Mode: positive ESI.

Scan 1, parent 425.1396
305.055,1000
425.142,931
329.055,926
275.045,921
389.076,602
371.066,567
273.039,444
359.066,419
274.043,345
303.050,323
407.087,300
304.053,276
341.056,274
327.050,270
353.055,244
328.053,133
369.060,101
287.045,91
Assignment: Best ion formula, uncertain: C18H26NaO10+. A better scan would help confirm this. Some main peaks are unassigned, so the spectrum may be mixed. Retention 230 s.

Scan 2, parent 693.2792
389.134,1000 C19H21N2O7+
339.097,706 C18H15N2O5+
371.122,123 C16H21NO9+•
341.114,89 C18H17N2O5+
357.109,83 C18H17N2O6+
303.134,58 C16H19N2O4+
321.088,51
372.132,48
87.081,48 C5H11O+
340.105,48
177.055,43 C10H9O3+
295.110,41
285.124,37
Assignment: Best ion formula, uncertain: C35H41N4O11+. A better scan would help confirm this. Retention 275 s.

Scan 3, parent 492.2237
87.081,1000 C5H11O+
317.102,143 C17H17O6+ loss of C8H17NO3
57.071,115 C4H9+
303.087,82 C16H15O6+ loss of C9H19NO3
221.117,63 C13H17O3+
165.055,61 C9H9O3+
257.044,48 C14H9O5+
258.048,46
55.055,42 C4H7+
403.176,34
Assignment: Ion formula C25H34NO9+; adduct and structure open. A better scan would help confirm this. Retention 280 s.

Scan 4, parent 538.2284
175.075,1000 C11H11O2+
137.060,722 C8H9O2+
311.127,508 C19H19O4+
163.075,340 C10H11O2+
323.128,312
325.143,120 C20H21O4+
279.102,116 C18H15O3+
161.060,114 C10H9O2+
291.101,81 C19H15O3+
163.039,65 C9H7O3+
85.029,64 C4H5O2+
193.086,60 C11H13O3+
187.075,57 C12H11O2+
341.139,56 C20H21O5+ loss of C6H15NO6
199.075,50 C13H11O2+
131.049,46 C9H7O+
251.107,38
201.091,30
Assignment: Tentatively COc1cc(C2Oc3c(OC)cc(C=CCO)cc3C2COC2OC(CO)C(O)C(O)C2O)ccc1O or a related isomer (C26H32O11, [M+NH4]+). Likely class: 2-arylbenzofuran flavonoids. Retention 285 s.
Structure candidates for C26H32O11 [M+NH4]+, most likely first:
- 0.30 Dehydrodiconiferyl alcohol 4-O-beta-D-glucopyranoside, COc1cc(C2Oc3c(OC)cc(C=CCO)cc3C2CO)ccc1OC1OC(CO)C(O)C(O)C1O
- 0.05 COc1cc(C2Oc3c(OC)cc(C=CCO)cc3C2COC2OC(CO)C(O)C(O)C2O)ccc1O
- 0.05 COc1cc(C2Oc3c(OC)cc(C=CCOC4OC(CO)C(O)C(O)C4O)cc3C2CO)ccc1O
- 0.60 none of these

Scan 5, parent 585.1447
303.050,1000 C15H11O7+
327.050,568 C17H11O7+
273.039,510 C14H9O6+
405.082,362 C19H17O10+ loss of C6H12O6
387.071,297 C19H15O9+ loss of C6H14O7
369.060,260
357.061,240 C18H13O8+
85.029,125 C4H5O2+
423.092,91 C19H19O11+ loss of C6H10O5
285.039,84 C15H9O6+
351.049,83
339.050,82
261.040,51 C13H9O6+
145.050,32
Assignment: Tentatively O=c1c2cc(O)c(OC3OC(CO)C(O)C(O)C3O)cc2oc2cc(O)c(C3OC(CO)C(O)C(O)C3O)c(O)c12 or a related isomer (C25H28O16, [M+H]+). Likely class: Benzopyrans. Retention 209 s.
Structure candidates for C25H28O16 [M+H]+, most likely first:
- 0.14 Neomangiferin, O=c1c2cc(OC3OC(CO)C(O)C(O)C3O)c(O)cc2oc2cc(O)c(C3OC(CO)C(O)C(O)C3O)c(O)c12
- 0.06 O=c1c2cc(O)c(OC3OC(CO)C(O)C(O)C3O)cc2oc2cc(O)c(C3OC(CO)C(O)C(O)C3O)c(O)c12
- 0.80 none of these

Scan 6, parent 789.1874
449.086,1000 C24H17O9+
477.081,740 C25H17O10+
473.087,267 C26H17O9+
419.076,248 C23H15O8+
515.100,224
639.130,207
501.081,153 C27H17O10+
561.103,133 C29H21O12+
543.092,122
669.143,97 C32H29O16+ loss of C4H8O4
579.116,90 C29H23O13+
447.071,76 C24H15O9+
495.090,76
531.092,75 C28H19O11+
533.105,67
551.122,64
465.083,63 C24H17O10+
431.076,62 C24H15O8+
Assignment: Likely formula C36H36O20 ([M+H]+, ion C36H37O20+). A better scan would help confirm this. Retention 268 s.

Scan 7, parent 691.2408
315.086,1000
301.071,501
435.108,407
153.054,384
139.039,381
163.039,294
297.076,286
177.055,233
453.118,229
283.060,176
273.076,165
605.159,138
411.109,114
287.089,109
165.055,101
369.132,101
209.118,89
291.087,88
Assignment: Low-mass fragments fit 153.054 C8H9O3+, 139.039 C7H7O3+. Retention 275 s.

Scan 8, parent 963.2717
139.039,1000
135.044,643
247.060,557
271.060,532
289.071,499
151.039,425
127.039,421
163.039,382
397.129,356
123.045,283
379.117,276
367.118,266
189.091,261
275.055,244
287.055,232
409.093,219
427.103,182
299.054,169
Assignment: Low-mass fragments fit 139.039 C7H7O3+, 127.039 C6H7O3+, 123.045 C7H7O2+. Retention 281 s.

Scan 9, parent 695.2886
651.298,1000 C31H48NaO13+ loss of CO2
349.111,311 C12H22NaO10+
695.288,193 C32H48NaO15+ precursor
633.289,100 C31H46NaO12+ loss of CH2O3
505.240,86 C25H38NaO9+ loss of C7H10O6
331.100,59 C12H20NaO9+
549.231,37
Assignment: Best ion formula, uncertain: C32H48NaO15+. A better scan would help confirm this. Retention 258 s.

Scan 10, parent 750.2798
191.070,1000 C11H11O3+
209.081,278 C11H13O4+
383.149,201 C22H23O6+
181.050,144 C9H9O4+
427.174,107
167.070,101 C9H11O3+
223.043,83
401.158,82
419.171,69 C22H27O8+
330.109,61
177.055,58 C10H9O3+
247.097,54 C14H15O4+
359.150,48 C20H23O6+
387.144,45 C21H23O7+
371.151,44
351.121,43
181.086,38
193.085,36
Assignment: Best ion formula, uncertain: C32H48NO19+. A better scan would help confirm this. Retention 275 s.

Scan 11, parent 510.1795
209.081,1000 C11H13O4+
205.086,500 C12H13O3+
167.070,280 C9H11O3+
177.055,248 C10H9O3+
181.086,202 C10H13O3+
179.070,197 C10H11O3+
191.070,195 C11H11O3+
151.075,165 C9H11O2+
149.060,130 C9H9O2+
187.075,117 C12H11O2+
119.049,109 C8H7O+
235.096,102 C13H15O4+
161.060,99 C10H9O2+
153.091,83 C9H13O2+
339.123,72 C20H19O5+ loss of C4H13NO4S
223.042,71 C11H11O3S+
192.078,69
175.075,64 C11H11O2+
Assignment: Best ion formula, uncertain: C24H32NO9S+. Retention 242 s.

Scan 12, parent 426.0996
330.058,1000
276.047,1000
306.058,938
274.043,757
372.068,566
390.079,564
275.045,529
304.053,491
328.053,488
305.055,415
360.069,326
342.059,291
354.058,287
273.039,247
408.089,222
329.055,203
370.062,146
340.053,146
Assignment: Formula candidates: C14H24N3O8S2+ (92% of fragment height). Top candidate: [M+H]+ of C14H23N3O8S2. If C14H24N3O8S2+: peaks explained: 408.089 C14H22N3O7S2+, 390.079 C14H20N3O6S2+, 372.068 C14H18N3O5S2+, 370.062 C12H20NO8S2+, 360.069 C13H18N3O5S2+, 354.058 C14H16N3O4S2+, 342.059 C13H16N3O4S2+, 340.053 C11H18NO7S2+, 330.058 C12H16N3O4S2+, 328.053 C10H18NO7S2+, 306.058 C10H16N3O4S2+, 304.053 C8H18NO7S2+, 273.039 C6H13N2O8S+. Neutral losses: H2O to 408.089, 2 H2O to 390.079, 3 H2O to 372.068. Retention 231 s.

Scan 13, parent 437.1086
287.055,1000 C15H11O6+ loss of C5H10O5
317.066,824 C16H13O7+ loss of C4H8O4
341.065,583 C18H13O7+ loss of C2H8O4
383.076,285 C20H15O8+ loss of 3 H2O
401.087,278 C20H17O9+ loss of 2 H2O
353.065,223 C19H13O7+ loss of CH8O4
371.076,161 C19H15O8+ loss of CH6O3
365.066,160 C20H13O7+ loss of H8O4
419.097,103 C20H19O10+ loss of H2O
275.055,99 C14H11O6+ loss of C6H10O5
327.085,94 C18H15O6+ loss of C2H6O5
313.069,90
299.054,74 C16H11O6+ loss of C4H10O5
355.082,49 C19H15O7+ loss of CH6O4
Assignment: Tentatively Homomangiferin, COc1cc2oc3cc(O)c(O)cc3c(=O)c2c(O)c1C1OC(CO)C(O)C(O)C1O or a related isomer (C20H20O11, [M+H]+). Likely class: Benzopyrans. Retention 261 s.
Structure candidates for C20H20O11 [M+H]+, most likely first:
- 0.20 Irisxanthone, COc1c(O)ccc2c(=O)c3c(O)c(C4OC(CO)C(O)C(O)C4O)c(O)cc3oc12
- 0.09 7-O-Methylmangiferin, COc1cc2c(=O)c3c(O)c(C4OC(CO)C(O)C(O)C4O)c(O)cc3oc2cc1O
- 0.04 Homomangiferin, COc1cc2oc3cc(O)c(O)cc3c(=O)c2c(O)c1C1OC(CO)C(O)C(O)C1O
- 0.67 none of these

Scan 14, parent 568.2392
167.070,1000 C9H11O3+
341.138,244 C20H21O5+
175.075,217 C11H11O2+
179.070,148 C10H11O3+
191.070,132 C11H11O3+
359.149,130 C20H23O6+
187.075,116 C12H11O2+
371.149,101 C21H23O6+ loss of C6H15NO6
309.112,88 C19H17O4+
205.087,72 C12H13O3+
353.138,62
161.060,52 C10H9O2+
281.117,48 C18H17O3+
193.086,39
199.076,37
85.029,32
Assignment: Tentatively Scorzonoside, COc1cc(C2Oc3c(OC)cc(C=CCO)cc3C2CO)cc(OC)c1OC1OC(CO)C(O)C(O)C1O or a related isomer (C27H34O12, [M+NH4]+). Retention 267 s.
Structure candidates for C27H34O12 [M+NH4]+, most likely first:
- 0.13 Scorzonoside, COc1cc(C2Oc3c(OC)cc(C=CCO)cc3C2CO)cc(OC)c1OC1OC(CO)C(O)C(O)C1O
- 0.04 COc1cc(C2Oc3c(OC)cc(C=CCO)cc3C2COC2OC(CO)C(O)C(O)C2O)cc(OC)c1O
- 0.83 none of these

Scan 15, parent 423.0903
423.089,1000 C17H20NaO11+ precursor
379.100,686 C16H20NaO9+ loss of CO2
273.039,119 C14H9O6+ loss of C3H11NaO5
271.042,113 C9H12NaO8+ loss of C8H8O3
303.050,102 C15H11O7+ loss of C2H9NaO4
337.089,100 C14H18NaO8+ loss of C3H2O3
175.036,80 C8H8NaO3+
327.050,70 C17H11O7+ loss of H9NaO4
227.052,69 C8H12NaO6+ loss of C9H8O5
369.059,33
387.071,33
185.042,30 C6H10NaO5+
357.060,25
339.050,24
Assignment: Best ion formula, uncertain: C17H20NaO11+. A better scan would help confirm this. Retention 285 s.

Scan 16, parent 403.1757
87.081,1000 C5H11O+
57.071,139 C4H9+
233.081,136 C13H13O4+ loss of C9H14O3
123.044,134 C7H7O2+
165.055,125 C9H9O3+
221.117,76 C13H17O3+ loss of C9H10O4
303.087,73 C16H15O6+ loss of C6H12O
317.101,60 C17H17O6+ loss of C5H10O
55.055,47 C4H7+
385.128,41
147.044,35
367.117,30
Assignment: Best ion formula, uncertain: C22H27O7+. Retention 279 s.

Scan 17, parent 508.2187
87.081,1000 C5H11O+
317.102,158 C17H17O6+ loss of C8H17NO4
57.071,148 C4H9+
303.086,97 C16H15O6+
221.117,62 C13H17O3+
165.055,61 C9H9O3+
403.176,45 C22H27O7+ loss of C3H7NO3
251.128,38
55.055,38
219.102,33
197.154,31
Assignment: Best ion formula, uncertain: C25H34NO10+. A better scan would help confirm this. Retention 290 s.

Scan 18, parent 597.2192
233.081,1000 C13H13O4+
417.154,647 C22H25O8+ loss of C6H12O6
263.092,402 C14H15O5+
167.070,288 C9H11O3+
181.050,276 C9H9O4+
97.029,130 C5H5O2+
399.146,101
387.143,86 C21H23O7+
127.039,68 C6H7O3+
139.039,50 C7H7O3+
221.081,49 C12H13O4+
367.117,48
187.076,42 C12H11O2+
219.102,42 C13H15O3+
281.102,33
251.092,32
85.029,32
Assignment: Tentatively COc1cc(C(=O)C2COC(c3cc(OC)c(OC4OC(CO)C(O)C(O)C4O)c(OC)c3)C2CO)cc(OC)c1O or a related isomer (C28H36O14, [M+H]+). Likely class: Lignan glycosides. Retention 278 s.

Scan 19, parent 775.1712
435.071,1000 C23H15O9+
463.066,657 C24H15O10+
459.071,438 C25H15O9+
405.060,245 C22H13O8+
501.081,242 C27H17O10+
487.065,207 C26H15O10+
625.118,150 C30H25O15+ loss of C5H10O5
519.093,147 C27H19O11+
481.077,124 C24H17O11+
655.129,115 C31H27O16+ loss of C4H8O4
547.087,115 C28H19O12+
529.076,111
537.103,109 C27H21O12+
451.066,108 C23H15O10+
433.055,105 C23H13O9+
565.096,73 C28H21O13+
417.058,69
505.078,63 C26H17O11+
Assignment: Likely formula C35H34O20 ([M+H]+, ion C35H35O20+). Retention 238 s.

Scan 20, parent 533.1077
287.055,1000 C15H11O6+
247.060,478 C13H11O5+
407.076,336 C22H15O8+ loss of C6H6O3
533.107,247 C28H21O11+ precursor
379.082,59 C21H15O7+ loss of C7H6O4
515.098,54 C28H19O10+ loss of H2O
381.098,47 C21H17O7+ loss of C7H4O4
285.041,32
Assignment: Likely formula C28H20O11 ([M+H]+, ion C28H21O11+). Retention 248 s.

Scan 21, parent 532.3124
271.205,1000 C19H27O+
289.216,986 C19H29O2+
253.195,289 C19H25+
335.220,115
259.205,111 C18H27O+
317.211,98
243.211,76 C18H27+
299.201,69
180.087,63 C6H14NO5+
85.029,34
Assignment: Tentatively CC1(CCOC2OC(CO)C(O)C(O)C2O)CCC23OC2(C1)C(O)CC1C(C)(C(=O)O)CCCC13C or a related isomer (C26H42O10, [M+NH4]+). Likely class: Prenol lipids. Retention 274 s.
Structure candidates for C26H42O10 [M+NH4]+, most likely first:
- 0.20 CC1(CCOC2OC(CO)C(O)C(O)C2O)CCC23OC2(C1)C(O)CC1C(C)(C(=O)O)CCCC13C
- 0.07 CC1(CCOC2OC(CO)C(O)C(O)C2O)CCC2(O)C(CC(=O)C3C(C)(C(=O)O)CCCC32C)C1
- 0.06 CC12CCC3C(CC(O)C4C(C)(C(=O)O)CCCC34C)(C1)OC2COC1OC(CO)C(O)C(O)C1O
- 0.67 none of these

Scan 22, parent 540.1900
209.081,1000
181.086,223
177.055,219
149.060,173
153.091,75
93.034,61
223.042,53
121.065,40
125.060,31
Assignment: Formula candidates: C19H35NNaO15+ (100% of fragment height); C25H34NO10S+ (100% of fragment height). Top candidate: [M+Na]+ of C19H35NO15. If C19H35NNaO15+: fragments: 223.042 C5H12NaO8+, 209.081 C11H13O4+, 181.086 C10H13O3+, 177.055 C10H9O3+, 153.091 C9H13O2+, 149.060 C9H9O2+, 93.034 C6H5O+. Retention 253 s.

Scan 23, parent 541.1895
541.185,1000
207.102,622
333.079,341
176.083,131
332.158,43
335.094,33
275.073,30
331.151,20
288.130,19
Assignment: Formula candidates: C20H33N2O15+ (91% of fragment height). Retention 265 s.

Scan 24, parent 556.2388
137.060,1000 C8H9O2+
163.075,993 C10H11O2+
179.070,475 C10H11O3+
175.075,444 C11H11O2+
161.060,392 C10H9O2+
309.112,329
151.075,325 C9H11O2+
131.049,280 C9H7O+
311.128,236
119.049,220 C8H7O+
147.044,208 C9H7O2+
193.086,189 C11H13O3+
187.075,183 C12H11O2+
205.085,140 C12H13O3+
279.101,111 C18H15O3+
341.140,106
85.029,88 C4H5O2+
217.086,73 C13H13O3+
Assignment: Tentatively COc1cc(C(OC2OC(CO)C(O)C(O)C2O)C(CO)Oc2ccc(C=CCO)cc2OC)ccc1O or a related isomer (C26H34O12, [M+NH4]+). Retention 247 s.
Structure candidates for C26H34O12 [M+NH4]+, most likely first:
- 0.30 Citrusin A, COc1cc(C=CCO)ccc1OC(CO)C(O)c1ccc(OC2OC(CO)C(O)C(O)C2O)c(OC)c1
- 0.13 COc1ccc(C(OC2OC(CO)C(O)C(O)C2O)C(CO)Oc2ccc(C=CCO)cc2OC)cc1O
- 0.11 COc1cc(C(OC2OC(CO)C(O)C(O)C2O)C(CO)Oc2ccc(C=CCO)cc2OC)ccc1O
- 0.07 COc1cc(C(O)C(CO)Oc2ccc(C=CCOC3OC(CO)C(O)C(O)C3O)cc2OC)ccc1O
- 0.07 COc1cc(C(O)C(COC2OC(CO)C(O)C(O)C2O)Oc2ccc(C=CCO)cc2OC)ccc1O
- 0.32 none of these

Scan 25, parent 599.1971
107.049,1000 C7H7O+ hydroxybenzyl
395.112,750
431.134,662 C22H23O9+ loss of C5H12O6
383.111,647
407.113,642
419.112,542 C24H19O7+ loss of C3H16O8
365.101,512
449.124,495 C25H21O8+ loss of C2H14O7
353.102,462
497.143,362 C26H25O10+ loss of CH10O5
341.102,346 C19H17O6+
479.133,332 C26H23O9+ loss of CH12O6
329.101,302 C18H17O6+
461.126,297
259.060,296 C14H11O5+
301.072,272
413.123,260
467.133,251 C25H23O9+ loss of C2H12O6
Assignment: Likely Phloretin + C-Hex, C-Hex, O=C(CCc1ccc(O)cc1)c1c(O)c(C2OC(CO)C(O)C(O)C2O)c(O)c(C2OC(CO)C(O)C(O)C2O)c1O (C27H34O15, [M+H]+). Likely class: Linear 1,3-diarylpropanoids. Retention 265 s.
Structure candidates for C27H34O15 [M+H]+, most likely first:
- 0.75 Phloretin + C-Hex, C-Hex, O=C(CCc1ccc(O)cc1)c1c(O)c(C2OC(CO)C(O)C(O)C2O)c(O)c(C2OC(CO)C(O)C(O)C2O)c1O
- 0.04 O=C(CCc1cc(C2OC(CO)C(O)C(O)C2O)c(O)c(C2OC(CO)C(O)C(O)C2O)c1)c1c(O)cc(O)cc1O
- 0.21 none of these

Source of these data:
Species: Coffea arabica
Acquired on: Orbitrap Fusion
Setting: botanical garden, adult live plants
Material: leaf
Project: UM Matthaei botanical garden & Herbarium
Keywords: Plant peptides
